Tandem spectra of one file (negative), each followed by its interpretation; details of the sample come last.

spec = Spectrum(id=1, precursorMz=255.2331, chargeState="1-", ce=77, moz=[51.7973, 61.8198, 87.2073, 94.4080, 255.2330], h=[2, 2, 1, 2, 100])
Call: Tentative composition C16H31O2-. This scan alone may not settle the call. Elutes at 0.6 min.

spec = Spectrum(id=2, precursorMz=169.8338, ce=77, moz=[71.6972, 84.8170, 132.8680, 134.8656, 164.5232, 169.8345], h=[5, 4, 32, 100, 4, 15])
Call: Likely inorganic or metal-containing ion. This scan alone may not settle the call. Elutes at 0.6 min.

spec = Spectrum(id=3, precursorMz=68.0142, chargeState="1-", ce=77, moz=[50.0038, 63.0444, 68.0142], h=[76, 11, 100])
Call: Ion C3H2NO-, likely [M-H]- of C3H3NO; structure open. Elutes at 0.6 min.
Peak assignments: 50.0038 C3N- loss of H2O | 68.0142 precursor

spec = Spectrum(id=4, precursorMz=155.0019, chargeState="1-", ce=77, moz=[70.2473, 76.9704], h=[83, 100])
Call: Tentative composition C3H7O5S-. This scan alone may not settle the call. Elutes at 0.5 min.
Peak assignments: 76.9704 CHO2S- loss of C2H6O3

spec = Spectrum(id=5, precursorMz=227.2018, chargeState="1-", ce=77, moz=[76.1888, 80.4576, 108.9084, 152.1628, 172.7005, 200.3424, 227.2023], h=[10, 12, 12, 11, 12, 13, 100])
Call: Composition C14H27O2-; not identified further. This scan alone may not settle the call. Elutes at 0.5 min.

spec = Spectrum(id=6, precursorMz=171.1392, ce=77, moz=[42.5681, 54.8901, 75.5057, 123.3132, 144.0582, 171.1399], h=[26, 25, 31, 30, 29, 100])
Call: Composition C10H19O2-; not identified further. This scan alone may not settle the call. Elutes at 0.6 min.

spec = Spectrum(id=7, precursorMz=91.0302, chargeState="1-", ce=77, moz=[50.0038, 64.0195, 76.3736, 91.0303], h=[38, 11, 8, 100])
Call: Ion C5H3N2-, likely [M-H]- of C5H4N2; structure open. Elutes at 0.6 min.
Candidates for C5H4N2 [M-H]-, with the chance of each: Pyrrole-2-carbonitrile, N#Cc1ccc[nH]1 (11%) | 1H-pyrrole-3-carbonitrile, N#Cc1cc[nH]c1 (7%) | pent-2-enedinitrile, N#CC=CCC#N (3%) | none of these (79%)
Peak assignments: 50.0038 C3N- loss of C2H3N | 64.0195 C4H2N- loss of HCN | 91.0303 precursor

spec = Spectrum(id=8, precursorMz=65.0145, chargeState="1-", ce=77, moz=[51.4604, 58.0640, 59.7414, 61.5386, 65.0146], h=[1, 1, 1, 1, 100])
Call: Composition C3HN2-; not identified further. This scan alone may not settle the call. Elutes at 0.5 min.

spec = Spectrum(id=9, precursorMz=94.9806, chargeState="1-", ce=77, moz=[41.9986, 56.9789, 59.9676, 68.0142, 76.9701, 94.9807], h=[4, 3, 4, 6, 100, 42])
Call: Ion CH3O3S-, likely [M-H]- of CH4O3S; structure open. This scan alone may not settle the call. Elutes at 0.5 min.
Candidates for CH4O3S [M-H]-, with the chance of each: Methanesulfonic acid, CS(=O)(=O)O (29%) | C=S(=O)(O)O (5%) | hydroxymethanesulfinic acid, O=S(O)CO (3%) | none of these (63%)
Peak assignments: 76.9701 CHO2S- loss of H2O | 94.9807 precursor

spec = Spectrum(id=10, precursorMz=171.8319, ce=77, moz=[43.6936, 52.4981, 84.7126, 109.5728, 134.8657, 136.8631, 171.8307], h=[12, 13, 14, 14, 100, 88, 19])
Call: Likely inorganic or metal-containing ion. This scan alone may not settle the call. Elutes at 0.6 min.

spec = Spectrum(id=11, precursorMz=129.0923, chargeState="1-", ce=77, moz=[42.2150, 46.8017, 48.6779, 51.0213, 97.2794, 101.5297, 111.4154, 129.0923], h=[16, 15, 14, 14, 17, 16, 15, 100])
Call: Composition C7H13O2-; not identified further. This scan alone may not settle the call. Much of the strong signal is not assigned to this ion. Elutes at 0.6 min.

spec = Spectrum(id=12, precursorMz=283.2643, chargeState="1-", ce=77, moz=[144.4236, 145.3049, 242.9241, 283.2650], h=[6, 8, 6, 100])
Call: Composition C18H35O2-; not identified further. This scan alone may not settle the call. Elutes at 0.6 min.

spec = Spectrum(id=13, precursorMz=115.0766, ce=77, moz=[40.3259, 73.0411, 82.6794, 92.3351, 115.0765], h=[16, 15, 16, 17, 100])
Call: Composition C6H11O2-; not identified further. This scan alone may not settle the call. Elutes at 0.6 min.

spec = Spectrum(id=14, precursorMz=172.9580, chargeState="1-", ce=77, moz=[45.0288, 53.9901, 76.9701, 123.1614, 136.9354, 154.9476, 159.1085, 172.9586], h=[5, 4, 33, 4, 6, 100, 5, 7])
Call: Tentative composition C2H5O5S2-. This scan alone may not settle the call. Elutes at 0.5 min.
Peak assignments: 76.9701 CHO2S- loss of CH4O3S | 154.9476 C2H3O4S2- loss of H2O | 172.9586 precursor

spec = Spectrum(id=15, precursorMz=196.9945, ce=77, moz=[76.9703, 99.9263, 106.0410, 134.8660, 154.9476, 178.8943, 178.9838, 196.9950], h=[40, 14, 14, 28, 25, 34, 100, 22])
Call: Likely inorganic or metal-containing ion. Elutes at 0.6 min.

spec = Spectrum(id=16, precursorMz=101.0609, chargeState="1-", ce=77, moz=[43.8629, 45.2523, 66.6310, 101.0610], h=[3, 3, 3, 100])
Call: Tentative composition C5H9O2-. This scan alone may not settle the call. Elutes at 0.5 min.

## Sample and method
Sample origin: Escherichia coli
MS platform: Thermo Orbitrap Exploris 240
Sample: time: 2 h; strain: clinical isolate; dose: 4x MIC; material: bacterial cell pellet
Study: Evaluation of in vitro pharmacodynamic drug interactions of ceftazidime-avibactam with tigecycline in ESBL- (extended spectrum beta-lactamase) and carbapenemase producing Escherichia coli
